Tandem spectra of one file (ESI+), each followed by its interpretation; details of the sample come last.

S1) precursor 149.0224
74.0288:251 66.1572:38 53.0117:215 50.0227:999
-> Ion formula probably C8H5O3+. Some main peaks are unassigned, so the spectrum may be mixed. Retention time: 184 s.

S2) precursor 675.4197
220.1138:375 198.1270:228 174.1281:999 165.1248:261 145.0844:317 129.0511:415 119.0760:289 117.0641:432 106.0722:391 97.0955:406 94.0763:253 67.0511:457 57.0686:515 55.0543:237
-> Small ions: 117.0641 C4H9N2O2+, 57.0686 C4H9+, 55.0543 C4H7+. No formula scored well. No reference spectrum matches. Retention time: 192 s.

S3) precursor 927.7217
671.4774:293[C39H68NaO7+] 629.4644:336[C35H65O9+] 335.2135:999 122.1028:226 97.1017:231[C7H13+] 95.0847:510[C7H11+] 85.1001:603[C6H13+] 83.0858:330[C6H11+] 81.0689:462[C6H9+] 70.0718:305 69.0691:331[C5H9+] 67.0540:575[C5H7+] 57.0705:432[C4H9+] 55.0531:457[C4H7+]
-> Ion formula probably C55H100NaO9+. Confidence 0.68. Retention time: 203 s.

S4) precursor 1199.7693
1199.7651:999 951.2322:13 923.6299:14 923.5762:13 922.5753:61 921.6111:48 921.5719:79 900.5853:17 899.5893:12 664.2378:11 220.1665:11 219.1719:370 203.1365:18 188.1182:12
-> Likely Antioxidant 1010, CC(C)(C)c1cc(CCC(=O)OCC(COC(=O)CCc2cc(C(C)(C)C)c(O)c(C(C)(C)C)c2)(COC(=O)CCc2cc(C(C)(C)C)c(O)c(C(C)(C)C)c2)COC(=O)CCc2cc(C(C)(C)C)c(O)c(C(C)(C)C)c2)cc(C(C)(C)C)c1O (C73H108O12, [M+Na]+). Confidence 0.88. Retention time: 201 s.
Ranked candidates for C73H108O12 [M+Na]+: Antioxidant 1010, CC(C)(C)c1cc(CCC(=O)OCC(COC(=O)CCc2cc(C(C)(C)C)c(O)c(C(C)(C)C)c2)(COC(=O)CCc2cc(C(C)(C)C)c(O)c(C(C)(C)C)c2)COC(=O)CCc2cc(C(C)(C)C)c(O)c(C(C)(C)C)c2)cc(C(C)(C)C)c1O: 0.88; other: 0.12

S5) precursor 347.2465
171.0990:124 159.1026:160 158.0942:686 157.0859:157 145.0842:193 144.0791:999[C10H10N+] 132.0798:291[C9H10N+] 130.0620:135 118.0636:250[C8H8N+] 117.0563:383 106.0640:113[C7H8N+] 92.0567:160 91.0527:401[C7H7+] 77.0371:223[C6H5+]
-> Ion formula probably C24H31N2+. Confidence 0.57. Retention time: 161 s.
Ranked candidates for C24H30N2 [M+H]+: CC1=CC(C)(C)Nc2ccc(C3(C)CC(C)(C)Nc4ccccc43)cc21: 0.16; other: 0.84

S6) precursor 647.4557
291.1089:57 236.0536:49 235.0498:328[C12H12O3P+] 161.1349:26 159.0154:33 148.1290:26 148.1170:35 147.1152:456[C11H15+] 105.0679:123[C8H9+] 95.0495:26 92.0559:27 91.0535:122[C7H7+] 57.0695:999[C4H9+] 55.0547:30
-> [M+H]+ of C42H63O3P; best candidate, uncertain: Irgafos 168, CC(C)(C)c1ccc(OP(Oc2ccc(C(C)(C)C)cc2C(C)(C)C)Oc2ccc(C(C)(C)C)cc2C(C)(C)C)c(C(C)(C)C)c1. Confidence 0.53. Retention time: 173 s.
Ranked candidates for C42H63O3P [M+H]+: Irgafos 168, CC(C)(C)c1ccc(OP(Oc2ccc(C(C)(C)C)cc2C(C)(C)C)Oc2ccc(C(C)(C)C)cc2C(C)(C)C)c(C(C)(C)C)c1: 0.53; other: 0.47

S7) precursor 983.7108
686.4556:223 685.4570:287[C39H66NaO8+] 672.4775:389 671.4808:680 336.2196:267 335.2155:999[C18H32NaO4+] 95.0844:186 93.0696:185[C7H9+] 85.0616:182 83.0832:230 81.0677:200 69.0685:334[C5H9+] 57.0681:178[C4H9+] 55.0530:370[C4H7+]
-> Ion C57H100NaO11+, likely [M+Na]+ of C57H100O11; structure open. Confidence 0.93. Retention time: 209 s.

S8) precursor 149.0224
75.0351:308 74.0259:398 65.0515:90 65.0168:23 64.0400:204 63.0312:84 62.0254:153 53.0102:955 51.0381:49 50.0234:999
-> Ion formula probably C8H5O3+. Some main peaks are unassigned, so the spectrum may be mixed. Retention time: 183 s.

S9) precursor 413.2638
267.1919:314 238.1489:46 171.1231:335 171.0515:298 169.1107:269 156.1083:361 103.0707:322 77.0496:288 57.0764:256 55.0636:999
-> Ion formula probably C24H38NaO4+. A better scan would help confirm this. Some main peaks are unassigned, so the spectrum may be mixed. Retention time: 183 s.

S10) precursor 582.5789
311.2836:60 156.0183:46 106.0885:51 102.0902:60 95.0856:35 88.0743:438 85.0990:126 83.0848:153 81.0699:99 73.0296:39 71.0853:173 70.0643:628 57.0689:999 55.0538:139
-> Formula candidates: C37H76NO3+ 0.80. The first would be C37H75NO3 as [M+H]+. Assuming C37H76NO3+: fragments: 102.0902 C5H12NO+, 88.0743 C4H10NO+, 83.0848 C6H11+, 81.0699 C6H9+, 71.0853 C5H11+, 70.0643 C4H8N+, 57.0689 C4H9+, 55.0538 C4H7+. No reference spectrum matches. Retention time: 207 s.

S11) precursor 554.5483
106.0854:62 102.0883:62 95.0842:89[C7H11+] 89.0787:47 88.0745:474 85.0982:62 83.0848:55[C6H11+] 71.0846:273[C5H11+] 70.0644:492 69.0699:60[C5H9+] 58.0731:93 58.0636:45 57.0695:999[C4H9+] 55.0543:119[C4H7+]
-> Ion formula probably C35H72NO3+. Confidence 0.88. Retention time: 208 s.

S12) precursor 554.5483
106.0835:176 103.0936:45 95.0853:82[C7H11+] 88.0745:315 85.0996:118[C6H13+] 83.0837:54[C6H11+] 81.0690:90[C6H9+] 73.0265:98 72.0895:63 71.0848:509[C5H11+] 70.0643:594 58.0730:73 57.0692:999[C4H9+] 55.0527:142[C4H7+]
-> Ion formula probably C35H72NO3+. Confidence 0.88. Retention time: 188 s.

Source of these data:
Organism: Antarctic bacteria
Instrument: Agilent QTOF
Medium: ISP2
Dataset: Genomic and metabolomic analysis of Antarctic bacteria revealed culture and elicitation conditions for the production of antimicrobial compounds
